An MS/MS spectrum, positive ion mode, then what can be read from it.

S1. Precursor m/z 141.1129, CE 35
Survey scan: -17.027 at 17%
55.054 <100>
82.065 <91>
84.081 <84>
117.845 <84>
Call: Ion C6H13N4+, likely [M+H]+ of C6H12N4; structure open. Estimated probability 0.76. RT 245 s.
Peaks:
- 55.054 = C4H7+ loss of C2H6N4
- 82.065 = C5H8N+ loss of CH5N3
- 84.081 = C5H10N+ loss of CH3N3
Ranked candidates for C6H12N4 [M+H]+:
- 2-azido-N,2-dimethylbut-3-en-1-amine, C=CC(C)(CNC)N=[N+]=[N-], p=9%
- 2-(cyclopenten-1-ylamino)guanidine, NC(N)=NNC1=CCCC1, p=6%
- 1-(2-azidoethyl)pyrrolidine, [N-]=[N+]=NCCN1CCCC1, p=5%
- something else, p=80%

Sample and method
Organism: Homo sapiens
MS platform: Obitrap ID-X Tribrid
This injection: method: HILIC, positive ESI, metabolomics; decomposition stage: Skeletonised; clinical group: deceased body donor; material: tibial bone; time: 834 days post-mortem
Title: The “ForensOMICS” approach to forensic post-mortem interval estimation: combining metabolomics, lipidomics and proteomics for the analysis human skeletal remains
